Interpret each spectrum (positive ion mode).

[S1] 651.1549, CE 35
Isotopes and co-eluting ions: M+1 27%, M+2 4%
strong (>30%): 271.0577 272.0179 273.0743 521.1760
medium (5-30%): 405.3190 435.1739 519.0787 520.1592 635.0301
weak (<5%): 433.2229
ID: Best ion formula, uncertain: C29H31O17+. A better scan would help confirm this. Observed at 48.0 min.

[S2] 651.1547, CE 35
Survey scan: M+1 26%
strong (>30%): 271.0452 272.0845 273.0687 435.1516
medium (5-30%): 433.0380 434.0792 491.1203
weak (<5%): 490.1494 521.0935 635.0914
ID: Best ion formula, uncertain: C29H31O17+. A better scan would help confirm this. Observed at 47.4 min.
Peak formulas, by exact mass: 491.1203 = C23H23O12+; 271.0452 = C11H11O8+

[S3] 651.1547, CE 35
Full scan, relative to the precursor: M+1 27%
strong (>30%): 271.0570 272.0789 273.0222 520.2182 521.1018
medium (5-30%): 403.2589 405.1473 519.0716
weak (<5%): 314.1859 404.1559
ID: Best ion formula, uncertain: C29H31O17+. A better scan would help confirm this. Much of the strong signal is not assigned to this ion. Observed at 48.0 min.

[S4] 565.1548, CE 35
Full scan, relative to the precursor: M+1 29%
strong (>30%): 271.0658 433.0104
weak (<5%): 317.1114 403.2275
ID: Best ion formula, uncertain: C26H29O14+. Observed at 47.4 min.
Chance of each structure: Apiin, O=c1cc(-c2ccc(O)cc2)oc2cc(OC3OC(CO)C(O)C(O)C3OC3OCC(O)(CO)C3O)cc(O)c12 as [M+H]+: 0.26; Pelargonidin 3-lathyroside, OCC1OC(Oc2cc3c(O)cc(O)cc3[o+]c2-c2ccc(O)cc2)C(OC2OCC(O)C(O)C2O)C(O)C1O as [M]+: 0.06; not listed: 0.68
Peak formulas, by exact mass: 271.0658 = C8H15O10+

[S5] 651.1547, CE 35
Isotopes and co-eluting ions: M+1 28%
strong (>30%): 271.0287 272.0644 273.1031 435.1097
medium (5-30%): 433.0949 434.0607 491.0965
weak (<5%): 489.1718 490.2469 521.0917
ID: Best ion formula, uncertain: C29H31O17+. A better scan would help confirm this. Observed at 47.4 min.

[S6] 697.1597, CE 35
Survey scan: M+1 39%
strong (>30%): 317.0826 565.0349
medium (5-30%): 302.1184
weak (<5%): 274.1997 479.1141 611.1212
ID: Ranked ion formulas (unconfirmed): C24H34N4O18P+ 0.09. Observed at 47.6 min.

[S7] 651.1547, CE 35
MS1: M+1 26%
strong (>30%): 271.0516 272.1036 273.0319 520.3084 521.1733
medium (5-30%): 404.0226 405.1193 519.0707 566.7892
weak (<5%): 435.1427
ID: Best ion formula, uncertain: C29H31O17+. A better scan would help confirm this. Observed at 48.0 min.

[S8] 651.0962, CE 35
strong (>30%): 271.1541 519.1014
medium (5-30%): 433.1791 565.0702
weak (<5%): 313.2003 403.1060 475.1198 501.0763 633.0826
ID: Ranked ion formulas (unconfirmed): C18H29N4O18P2+ 0.19. The spectrum may be mixed. Observed at 48.2 min.

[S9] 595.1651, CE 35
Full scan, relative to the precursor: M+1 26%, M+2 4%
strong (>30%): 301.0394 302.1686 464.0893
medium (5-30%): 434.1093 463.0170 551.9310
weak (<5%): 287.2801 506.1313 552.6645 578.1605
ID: Composition C27H31O15+; not identified further. A better scan would help confirm this. Observed at 47.6 min.

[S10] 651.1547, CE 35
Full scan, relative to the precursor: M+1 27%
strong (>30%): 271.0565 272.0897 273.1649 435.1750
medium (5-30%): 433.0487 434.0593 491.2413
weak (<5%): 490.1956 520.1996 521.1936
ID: Best ion formula, uncertain: C29H31O17+. A better scan would help confirm this. Observed at 47.4 min.

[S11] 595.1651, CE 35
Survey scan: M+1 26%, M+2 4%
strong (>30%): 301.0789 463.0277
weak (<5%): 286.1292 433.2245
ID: Composition C27H31O15+; not identified further. A better scan would help confirm this. Observed at 47.6 min.

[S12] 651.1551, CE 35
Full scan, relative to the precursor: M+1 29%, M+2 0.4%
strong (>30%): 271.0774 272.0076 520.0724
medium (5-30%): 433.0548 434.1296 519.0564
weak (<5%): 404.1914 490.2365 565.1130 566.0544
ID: Best ion formula, uncertain: C29H31O17+. A better scan would help confirm this. Observed at 47.9 min.

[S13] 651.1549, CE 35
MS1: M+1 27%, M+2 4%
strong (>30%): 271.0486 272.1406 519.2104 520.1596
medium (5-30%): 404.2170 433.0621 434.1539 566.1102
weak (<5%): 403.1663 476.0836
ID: Best ion formula, uncertain: C29H31O17+. A better scan would help confirm this. Observed at 48.0 min.
Chance of each structure: Apigenin 7-O-(6''-malonyl-apiosyl-glucoside), O=C(O)CC(=O)OCC1OC(OCC2OC(Oc3cc(O)c4c(=O)cc(-c5ccc(O)cc5)oc4c3)C(O)C(O)C2O)C(O)C1O as [M+H]+: 0.13; O=C(O)CC(=O)OCC1OC(Oc2cc3c(O)cc(O)cc3[o+]c2-c2ccc(O)cc2)C(OC2OCC(O)C(O)C2O)C(O)C1O as [M]+: 0.05; Malonylapiin, O=C(O)CC(=O)OCC1OC(Oc2cc(O)c3c(=O)cc(-c4ccc(O)cc4)oc3c2)C(OC2OCC(O)(CO)C2O)C(O)C1O as [M+H]+: 0.05; not listed: 0.77
Peak formulas, by exact mass: 520.1596 = C25H28O12+•; 433.0621 = C16H17O14+; 272.1406 = C17H20O3+•

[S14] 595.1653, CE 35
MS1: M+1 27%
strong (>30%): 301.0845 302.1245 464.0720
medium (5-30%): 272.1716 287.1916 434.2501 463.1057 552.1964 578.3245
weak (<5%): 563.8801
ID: Best ion formula, uncertain: C27H31O15+. A better scan would help confirm this. Observed at 47.6 min.

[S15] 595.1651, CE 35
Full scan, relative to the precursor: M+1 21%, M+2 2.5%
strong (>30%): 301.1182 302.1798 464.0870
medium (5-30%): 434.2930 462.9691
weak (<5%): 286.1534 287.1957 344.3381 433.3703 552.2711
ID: Composition C27H31O15+; not identified further. A better scan would help confirm this. Much of the strong signal is not assigned to this ion. Observed at 47.7 min.

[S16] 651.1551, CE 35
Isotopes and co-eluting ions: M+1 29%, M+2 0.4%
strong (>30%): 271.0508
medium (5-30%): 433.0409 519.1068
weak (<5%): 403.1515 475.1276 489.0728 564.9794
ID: Best ion formula, uncertain: C29H31O17+. A better scan would help confirm this. Much of the strong signal is not assigned to this ion. Observed at 47.9 min.

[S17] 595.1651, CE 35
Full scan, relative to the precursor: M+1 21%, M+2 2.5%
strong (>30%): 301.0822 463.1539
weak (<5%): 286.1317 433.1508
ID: Composition C27H31O15+; not identified further. A better scan would help confirm this. Much of the strong signal is not assigned to this ion. Observed at 47.6 min.

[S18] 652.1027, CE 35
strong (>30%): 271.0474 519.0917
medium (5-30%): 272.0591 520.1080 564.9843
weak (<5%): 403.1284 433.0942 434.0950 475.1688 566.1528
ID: No confident match or formula. The spectrum may be mixed. Observed at 48.3 min.

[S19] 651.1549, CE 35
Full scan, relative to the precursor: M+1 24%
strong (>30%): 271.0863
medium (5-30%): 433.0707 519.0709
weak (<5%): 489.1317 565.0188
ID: Best ion formula, uncertain: C29H31O17+. A better scan would help confirm this. Much of the strong signal is not assigned to this ion. Observed at 47.9 min.

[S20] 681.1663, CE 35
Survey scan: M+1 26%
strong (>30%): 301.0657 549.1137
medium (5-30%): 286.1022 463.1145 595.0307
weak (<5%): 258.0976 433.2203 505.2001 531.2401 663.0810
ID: Best ion formula, uncertain: C30H33O18+. A better scan would help confirm this. Observed at 48.7 min.
Chance of each structure for C30H32O18 [M+H]+: Chrysoeriol 7-O-(6''-malonyl-apiosyl-glucoside), COc1cc(-c2cc(=O)c3c(O)cc(OC4OC(COC(=O)CC(=O)O)C(O)C(O)C4OC4OCC(O)(CO)C4O)cc3o2)ccc1O: 0.11; COC(=O)C1OC(OC2C(Oc3cc(O)c4c(=O)cc(-c5ccc(OC)c(O)c5)oc4c3)OC(C(=O)OC)C(O)C2O)C(O)C(O)C1O: 0.03; not listed: 0.86

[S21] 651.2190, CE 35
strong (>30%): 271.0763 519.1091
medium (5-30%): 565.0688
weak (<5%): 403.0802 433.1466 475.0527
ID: Ranked ion formulas (unconfirmed): C33H35N2O12+ 0.12. The spectrum may be mixed. Observed at 48.3 min.

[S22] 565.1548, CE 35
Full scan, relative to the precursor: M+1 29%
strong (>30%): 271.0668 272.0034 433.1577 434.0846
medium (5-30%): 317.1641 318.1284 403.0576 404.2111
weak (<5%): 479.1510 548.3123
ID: Best ion formula, uncertain: C26H29O14+. A better scan would help confirm this. Observed at 47.4 min.
Peak formulas, by exact mass: 434.0846 = C20H18O11+•; 271.0668 = C8H15O10+

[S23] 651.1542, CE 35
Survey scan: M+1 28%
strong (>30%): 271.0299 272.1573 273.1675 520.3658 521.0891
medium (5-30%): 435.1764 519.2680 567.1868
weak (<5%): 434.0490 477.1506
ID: Ranked ion formulas (unconfirmed): C27H32NaO17+ 0.30. Observed at 48.5 min.

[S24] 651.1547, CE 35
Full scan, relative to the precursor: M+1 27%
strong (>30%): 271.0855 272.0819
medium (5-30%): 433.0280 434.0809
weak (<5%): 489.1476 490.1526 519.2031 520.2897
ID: Best ion formula, uncertain: C29H31O17+. A better scan would help confirm this. Observed at 47.3 min.

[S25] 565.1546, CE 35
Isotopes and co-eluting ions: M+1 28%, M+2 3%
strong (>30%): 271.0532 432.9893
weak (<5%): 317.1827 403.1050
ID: Best ion formula, uncertain: C26H29O14+. A better scan would help confirm this. Observed at 47.3 min.
Chance of each structure: Apiin, O=c1cc(-c2ccc(O)cc2)oc2cc(OC3OC(CO)C(O)C(O)C3OC3OCC(O)(CO)C3O)cc(O)c12 as [M+H]+: 0.21; Pelargonidin 3-lathyroside, OCC1OC(Oc2cc3c(O)cc(O)cc3[o+]c2-c2ccc(O)cc2)C(OC2OCC(O)C(O)C2O)C(O)C1O as [M]+: 0.05; not listed: 0.74

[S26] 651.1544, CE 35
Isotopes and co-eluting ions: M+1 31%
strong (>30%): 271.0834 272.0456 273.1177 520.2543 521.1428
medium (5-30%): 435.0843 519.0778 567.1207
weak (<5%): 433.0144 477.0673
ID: Ranked ion formulas (unconfirmed): C23H32N4O16P+ 0.14. Observed at 48.6 min.

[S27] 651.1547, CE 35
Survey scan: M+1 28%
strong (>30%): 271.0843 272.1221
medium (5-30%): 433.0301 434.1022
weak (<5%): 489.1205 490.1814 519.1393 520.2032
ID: Best ion formula, uncertain: C29H31O17+. A better scan would help confirm this. Much of the strong signal is not assigned to this ion. Observed at 47.4 min.

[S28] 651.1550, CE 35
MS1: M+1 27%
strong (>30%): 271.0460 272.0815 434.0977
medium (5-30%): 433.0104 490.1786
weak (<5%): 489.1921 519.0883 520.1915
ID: Best ion formula, uncertain: C29H31O17+. A better scan would help confirm this. Observed at 47.3 min.
Peak formulas, by exact mass: 434.0977 = C24H18O8+•; 271.0460 = C11H11O8+

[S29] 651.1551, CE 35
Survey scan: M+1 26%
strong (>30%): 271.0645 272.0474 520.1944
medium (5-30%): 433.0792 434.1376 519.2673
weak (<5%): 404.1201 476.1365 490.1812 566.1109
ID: Best ion formula, uncertain: C29H31O17+. A better scan would help confirm this. Observed at 47.9 min.

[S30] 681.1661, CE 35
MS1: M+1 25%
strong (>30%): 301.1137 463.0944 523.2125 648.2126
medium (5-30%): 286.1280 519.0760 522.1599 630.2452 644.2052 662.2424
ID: Ranked ion formulas (unconfirmed): C22H39N2O18P2+ 0.25. Observed at 48.1 min.

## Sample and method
Listed for the study as a whole: Petroselinum crispum, blank sample
Mass spectrometer: LTQ-FT (Thermo Fisher Scientific)
Sample metadata: treatment: greenhouse grown; tissue: shoot; cultivar: Paramount
Data set: LC-MS analysis of parsley
